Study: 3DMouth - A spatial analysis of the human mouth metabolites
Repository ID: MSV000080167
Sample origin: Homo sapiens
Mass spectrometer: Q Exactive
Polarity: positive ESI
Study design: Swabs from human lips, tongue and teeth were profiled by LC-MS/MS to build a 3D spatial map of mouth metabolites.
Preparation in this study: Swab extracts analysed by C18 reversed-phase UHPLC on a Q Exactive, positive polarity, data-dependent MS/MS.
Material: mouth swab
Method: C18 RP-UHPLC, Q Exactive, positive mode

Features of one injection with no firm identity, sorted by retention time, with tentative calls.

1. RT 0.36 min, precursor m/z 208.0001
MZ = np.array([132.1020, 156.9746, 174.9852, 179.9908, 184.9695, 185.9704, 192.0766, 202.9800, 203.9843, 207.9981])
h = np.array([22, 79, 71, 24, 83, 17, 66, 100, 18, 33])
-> Likely inorganic or metal-containing ion.

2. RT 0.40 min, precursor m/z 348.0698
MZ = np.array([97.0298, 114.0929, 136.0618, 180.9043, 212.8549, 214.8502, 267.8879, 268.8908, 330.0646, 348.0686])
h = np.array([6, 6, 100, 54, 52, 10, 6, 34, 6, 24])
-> Likely inorganic or metal-containing ion.

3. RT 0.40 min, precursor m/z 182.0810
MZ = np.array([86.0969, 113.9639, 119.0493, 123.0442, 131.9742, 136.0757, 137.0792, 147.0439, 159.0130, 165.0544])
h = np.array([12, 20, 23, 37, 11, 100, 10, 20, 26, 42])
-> Likely Tyrosine, NC(Cc1ccc(O)cc1)C(=O)O (C9H11NO3, [M+H]+). Likely class: Carboxylic acids and derivatives.
Structure candidates for C9H11NO3 [M+H]+, most likely first: Tyrosine, NC(Cc1ccc(O)cc1)C(=O)O, p=89% | something else, p=11%
Peak formulas, by exact mass: 165.0544: C9H9O3+ | 147.0439: C9H7O2+ | 136.0757: C8H10NO+ tyrosine immonium | 123.0442: C7H7O2+ | 119.0493: C8H7O+

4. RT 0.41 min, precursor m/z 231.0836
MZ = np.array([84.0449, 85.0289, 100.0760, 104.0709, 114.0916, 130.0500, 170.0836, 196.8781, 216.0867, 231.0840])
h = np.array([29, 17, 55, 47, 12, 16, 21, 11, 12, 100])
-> By mass alone: 100.0760 C5H10NO+.

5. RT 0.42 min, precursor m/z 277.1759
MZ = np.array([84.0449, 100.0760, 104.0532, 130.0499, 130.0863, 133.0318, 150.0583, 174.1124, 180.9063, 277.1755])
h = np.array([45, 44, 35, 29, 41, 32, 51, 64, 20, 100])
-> C12H25N2O5+; most likely C12H24N2O5 as [M+H]+. No structure assigned. This scan alone may not settle the call.
Structure candidates for C12H24N2O5 [M+H]+, most likely first: [O-][N+]1(CCOCC[N+]2([O-])CCOCC2)CCOCC1 (in silico), p=13% | 4-[2-(2-morpholin-4-yloxyethoxy)ethoxy]morpholine, C(CON1CCOCC1)OCCON1CCOCC1, p=3% | something else, p=84%
Peak formulas, by exact mass: 277.1755: precursor | 174.1124: C8H16NO3+ | 130.0863: C6H12NO2+ | 130.0499: C5H8NO3+ | 100.0760: C5H10NO+ | 84.0449: C4H6NO+

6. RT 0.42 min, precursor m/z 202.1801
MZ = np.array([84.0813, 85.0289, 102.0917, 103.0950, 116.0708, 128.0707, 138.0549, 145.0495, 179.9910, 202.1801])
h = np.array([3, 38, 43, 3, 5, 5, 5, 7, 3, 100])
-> [M+H]+ of C11H23NO2; best candidate, uncertain: 4-Hydroxy-1-(2-hydroxyethyl)-2,2,6,6-tetramethylpiperidine, CC1(C)CC(O)CC(C)(C)N1CCO.
Structure candidates for C11H23NO2 [M+H]+, most likely first: 4-Hydroxy-1-(2-hydroxyethyl)-2,2,6,6-tetramethylpiperidine, CC1(C)CC(O)CC(C)(C)N1CCO, p=67% | something else, p=33%
Peak formulas, by exact mass: 202.1801: precursor | 116.0708: C5H10NO2+ | 102.0917: C5H12NO+ | 85.0289: C4H5O2+ | 84.0813: C5H10N+

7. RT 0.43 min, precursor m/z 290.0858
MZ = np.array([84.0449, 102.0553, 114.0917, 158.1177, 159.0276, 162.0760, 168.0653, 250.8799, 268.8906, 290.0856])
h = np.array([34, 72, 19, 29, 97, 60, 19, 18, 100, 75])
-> Composition C10H13N5NaO4+; not identified further. This ion alone may not settle the call.
Peak formulas, by exact mass: 290.0856: precursor | 168.0653: C8H10NO3+ | 159.0276: C5H4N4NaO+ | 114.0917: C6H12NO+ | 102.0553: C4H8NO2+ | 84.0449: C4H6NO+

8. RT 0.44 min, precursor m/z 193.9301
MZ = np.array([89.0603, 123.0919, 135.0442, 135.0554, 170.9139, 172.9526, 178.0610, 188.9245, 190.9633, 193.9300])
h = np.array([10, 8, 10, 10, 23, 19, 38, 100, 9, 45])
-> Likely iron adduct ion: FeC3H5NO3Cl+.

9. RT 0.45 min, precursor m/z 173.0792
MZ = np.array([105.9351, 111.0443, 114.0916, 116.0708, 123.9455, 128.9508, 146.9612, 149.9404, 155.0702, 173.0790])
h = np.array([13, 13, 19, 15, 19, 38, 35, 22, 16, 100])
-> Likely inorganic or metal-containing ion. This scan alone may not settle the call.

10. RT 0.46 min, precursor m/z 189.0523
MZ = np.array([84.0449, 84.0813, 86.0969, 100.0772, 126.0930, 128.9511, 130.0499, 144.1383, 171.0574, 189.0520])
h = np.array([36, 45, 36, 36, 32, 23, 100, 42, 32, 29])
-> By mass alone: 130.0499 C5H8NO3+, 84.0449 C4H6NO+. Often a marker: 84.0449 (glutamate or glutamine fragment); isomers are possible.

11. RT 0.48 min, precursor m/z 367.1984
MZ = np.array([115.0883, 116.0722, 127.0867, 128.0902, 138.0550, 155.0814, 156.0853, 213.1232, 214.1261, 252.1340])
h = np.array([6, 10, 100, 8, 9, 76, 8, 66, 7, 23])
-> Likely NCC(=O)N1CCCC1C(=O)N1CCCC1C(=O)N1CCCC1C(=O)O or a close isomer (C17H26N4O5, [M+H]+).
Structure candidates for C17H26N4O5 [M+H]+, most likely first: NCC(=O)N1CCCC1C(=O)N1CCCC1C(=O)N1CCCC1C(=O)O, p=74% | something else, p=26%
Peak formulas, by exact mass: 252.1340: C12H18N3O3+ | 213.1232: C10H17N2O3+ | 138.0550: C7H8NO2+ | 127.0867: C6H11N2O+

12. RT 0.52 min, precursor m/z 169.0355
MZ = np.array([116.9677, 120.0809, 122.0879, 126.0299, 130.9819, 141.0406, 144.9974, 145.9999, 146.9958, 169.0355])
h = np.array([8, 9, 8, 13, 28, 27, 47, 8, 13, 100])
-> Composition C5H5N4O3+; not identified further.

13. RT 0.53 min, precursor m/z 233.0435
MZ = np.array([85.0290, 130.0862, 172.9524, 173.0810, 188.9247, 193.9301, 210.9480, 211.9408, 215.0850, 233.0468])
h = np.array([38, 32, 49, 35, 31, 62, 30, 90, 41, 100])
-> Likely inorganic or metal-containing ion. This scan alone may not settle the call.

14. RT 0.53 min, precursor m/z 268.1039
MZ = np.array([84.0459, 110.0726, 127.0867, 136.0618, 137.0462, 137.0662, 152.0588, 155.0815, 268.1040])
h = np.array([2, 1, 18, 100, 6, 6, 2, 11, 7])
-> [M+H]+ of C10H13N5O4; best candidate, uncertain: Adenosine, Nc1ncnc2c1ncn2C1OC(CO)C(O)C1O.
Structure candidates for C10H13N5O4 [M+H]+, most likely first: Adenosine, Nc1ncnc2c1ncn2C1OC(CO)C(O)C1O, p=51% | 5-[(6-aminopurin-9-yl)methyl]oxolane-2,3,4-triol, Nc1ncnc2c1ncn2CC1OC(O)C(O)C1O, p=4% | something else, p=45%
Peak formulas, by exact mass: 268.1040: precursor | 137.0462: C5H5N4O+ | 136.0618: C5H6N5+ | 127.0867: C6H11N2O+

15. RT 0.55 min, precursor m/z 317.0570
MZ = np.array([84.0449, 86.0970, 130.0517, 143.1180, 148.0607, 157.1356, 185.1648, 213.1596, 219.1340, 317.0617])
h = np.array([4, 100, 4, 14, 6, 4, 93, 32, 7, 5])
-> Ion formula probably C10H18KN2O5S+. This ion alone may not settle the call. Much of the strong signal is not assigned to this ion.

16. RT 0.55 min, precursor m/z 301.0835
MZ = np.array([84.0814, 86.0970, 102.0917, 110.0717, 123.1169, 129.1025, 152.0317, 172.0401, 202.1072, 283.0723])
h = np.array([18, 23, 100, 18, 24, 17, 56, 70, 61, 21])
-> By mass alone: 123.1169 C9H15+, 86.0970 C5H12N+, 84.0814 C5H10N+. Often a marker: 86.0970 (leucine or isoleucine immonium), 84.0814 (lysine or pipecolate immonium); isomers are possible. Candidate ion formulas, none certain: C10H18N2NaO5S+ 0.08.

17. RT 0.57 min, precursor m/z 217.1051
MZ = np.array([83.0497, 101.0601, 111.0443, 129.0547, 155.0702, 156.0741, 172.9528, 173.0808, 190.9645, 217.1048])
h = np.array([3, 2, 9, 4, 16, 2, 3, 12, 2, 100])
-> Unassigned.

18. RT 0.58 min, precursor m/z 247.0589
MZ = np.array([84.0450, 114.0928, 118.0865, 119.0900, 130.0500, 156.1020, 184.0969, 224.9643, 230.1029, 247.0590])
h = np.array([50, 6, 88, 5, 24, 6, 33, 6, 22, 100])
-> By mass alone: 130.0500 C5H8NO3+, 118.0865 C5H12NO2+, 84.0450 C4H6NO+. Often a marker: 84.0450 (glutamate or glutamine fragment); isomers are possible.

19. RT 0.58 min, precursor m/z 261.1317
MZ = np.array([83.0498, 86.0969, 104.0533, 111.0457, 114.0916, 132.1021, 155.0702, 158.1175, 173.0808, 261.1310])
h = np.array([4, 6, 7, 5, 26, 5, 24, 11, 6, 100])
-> By mass alone: 86.0969 C5H12N+, 83.0498 C5H7O+. Often a marker: 86.0969 (leucine or isoleucine immonium); isomers are possible.

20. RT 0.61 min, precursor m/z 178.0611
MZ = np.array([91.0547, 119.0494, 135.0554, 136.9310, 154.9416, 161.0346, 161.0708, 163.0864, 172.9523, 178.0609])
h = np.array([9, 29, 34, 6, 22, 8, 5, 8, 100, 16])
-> Composition C8H8N3O2+; not identified further.

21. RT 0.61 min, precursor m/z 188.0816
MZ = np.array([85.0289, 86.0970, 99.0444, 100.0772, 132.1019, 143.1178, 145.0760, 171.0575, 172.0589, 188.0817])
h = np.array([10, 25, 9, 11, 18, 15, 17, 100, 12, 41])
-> Composition C10H10N3O+; not identified further. This scan alone may not settle the call.

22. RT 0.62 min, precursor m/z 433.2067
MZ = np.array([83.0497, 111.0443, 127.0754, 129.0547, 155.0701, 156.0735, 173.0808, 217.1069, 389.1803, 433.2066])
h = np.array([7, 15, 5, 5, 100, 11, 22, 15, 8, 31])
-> [M+H]+ of C20H32O10; best candidate, uncertain: 1,4,7,14,17,20-hexaoxacyclohexacosane-8,13,21,26-tetrone, O=C1CCCCC(=O)OCCOCCOC(=O)CCCCC(=O)OCCOCCO1.
Structure candidates for C20H32O10 [M+H]+, most likely first: 1,4,7,14,17,20-hexaoxacyclohexacosane-8,13,21,26-tetrone, O=C1CCCCC(=O)OCCOCCOC(=O)CCCCC(=O)OCCOCCO1, p=67% | something else, p=33%
Peak formulas, by exact mass: 433.2066: precursor | 389.1803: C18H29O9+ | 217.1069: C10H17O5+ | 129.0547: C6H9O3+ | 127.0754: C7H11O2+ | 111.0443: C6H7O2+ | 83.0497: C5H7O+

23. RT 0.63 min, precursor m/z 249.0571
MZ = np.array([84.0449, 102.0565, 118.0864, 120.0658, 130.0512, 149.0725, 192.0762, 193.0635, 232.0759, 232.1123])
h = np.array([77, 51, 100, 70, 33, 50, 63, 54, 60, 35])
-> No confident match or formula.

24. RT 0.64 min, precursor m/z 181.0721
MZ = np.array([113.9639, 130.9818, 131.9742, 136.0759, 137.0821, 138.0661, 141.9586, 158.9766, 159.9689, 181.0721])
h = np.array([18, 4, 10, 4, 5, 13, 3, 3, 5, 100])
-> Composition C7H9N4O2+; not identified further.

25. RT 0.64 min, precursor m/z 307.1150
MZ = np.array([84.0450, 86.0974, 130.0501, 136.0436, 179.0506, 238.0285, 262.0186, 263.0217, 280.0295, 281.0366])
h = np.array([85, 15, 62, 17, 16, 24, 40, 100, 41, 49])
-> By mass alone: 130.0501 C5H8NO3+, 86.0974 C5H12N+, 84.0450 C4H6NO+. Often a marker: 86.0974 (leucine or isoleucine immonium), 84.0450 (glutamate or glutamine fragment); isomers are possible.

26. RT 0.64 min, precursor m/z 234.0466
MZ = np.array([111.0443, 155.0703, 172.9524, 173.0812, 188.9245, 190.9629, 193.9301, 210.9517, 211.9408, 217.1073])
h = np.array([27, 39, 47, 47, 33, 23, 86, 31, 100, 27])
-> No confident match or formula.

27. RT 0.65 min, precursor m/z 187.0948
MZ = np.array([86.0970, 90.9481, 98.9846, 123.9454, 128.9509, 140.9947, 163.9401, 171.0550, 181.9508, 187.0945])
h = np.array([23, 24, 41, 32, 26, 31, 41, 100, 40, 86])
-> Likely inorganic or metal-containing ion. This scan alone may not settle the call.

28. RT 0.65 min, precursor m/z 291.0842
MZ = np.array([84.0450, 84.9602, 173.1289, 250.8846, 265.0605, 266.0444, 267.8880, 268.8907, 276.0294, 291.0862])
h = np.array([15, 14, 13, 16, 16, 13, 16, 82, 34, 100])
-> By mass alone: 84.0450 C4H6NO+. Often a marker: 84.0450 (glutamate or glutamine fragment); isomers are possible.

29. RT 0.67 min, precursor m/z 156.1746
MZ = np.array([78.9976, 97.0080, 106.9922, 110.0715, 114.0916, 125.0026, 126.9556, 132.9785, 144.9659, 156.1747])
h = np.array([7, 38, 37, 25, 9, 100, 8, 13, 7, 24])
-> Composition C10H22N+; not identified further. Much of the strong signal is not assigned to this ion.

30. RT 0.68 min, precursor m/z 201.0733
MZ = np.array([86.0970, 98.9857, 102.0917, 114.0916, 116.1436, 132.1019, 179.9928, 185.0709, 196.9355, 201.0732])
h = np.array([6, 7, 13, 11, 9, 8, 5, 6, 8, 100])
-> No annotation.

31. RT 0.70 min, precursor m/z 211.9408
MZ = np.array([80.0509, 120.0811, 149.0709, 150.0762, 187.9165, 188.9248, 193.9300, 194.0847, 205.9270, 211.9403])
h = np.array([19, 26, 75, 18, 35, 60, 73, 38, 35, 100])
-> Mass differences fit H2O to 193.9300.

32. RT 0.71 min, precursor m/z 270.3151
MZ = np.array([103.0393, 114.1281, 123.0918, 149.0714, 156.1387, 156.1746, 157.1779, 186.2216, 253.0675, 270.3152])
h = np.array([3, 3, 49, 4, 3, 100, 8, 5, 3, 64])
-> Ion formula probably C18H40N+.
Structure candidates for C18H40N [M]+, most likely first: dihexyl(dipropyl)azanium, CCCCCC[N+](CCC)(CCC)CCCCCC, p=27% | something else, p=73%
Peak formulas, by exact mass: 270.3152: precursor | 186.2216: C12H28N+ | 156.1746: C10H22N+

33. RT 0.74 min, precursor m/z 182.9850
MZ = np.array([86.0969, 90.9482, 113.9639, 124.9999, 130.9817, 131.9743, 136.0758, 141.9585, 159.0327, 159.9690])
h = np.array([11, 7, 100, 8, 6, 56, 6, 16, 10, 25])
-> Likely inorganic or metal-containing ion.

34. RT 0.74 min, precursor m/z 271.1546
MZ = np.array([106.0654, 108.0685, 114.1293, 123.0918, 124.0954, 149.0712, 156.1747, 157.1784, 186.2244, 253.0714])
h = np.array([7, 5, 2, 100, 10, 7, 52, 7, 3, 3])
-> Ion formula probably C15H19N4O+.
Structure candidates for C15H18N4O [M+H]+, most likely first: 1,3-bis(5-amino-2-methylphenyl)urea, Cc1ccc(N)cc1NC(=O)Nc1cc(N)ccc1C, p=45% | 1,3-bis(3-amino-4-methylphenyl)urea, Cc1ccc(NC(=O)Nc2ccc(C)c(N)c2)cc1N, p=5% | 1,3-bis(3-amino-2-methylphenyl)urea, Cc1c(N)cccc1NC(=O)Nc1cccc(N)c1C, p=3% | something else, p=47%
Peak formulas, by exact mass: 149.0712: C8H9N2O+ | 123.0918: C7H11N2+ | 106.0654: C7H8N+
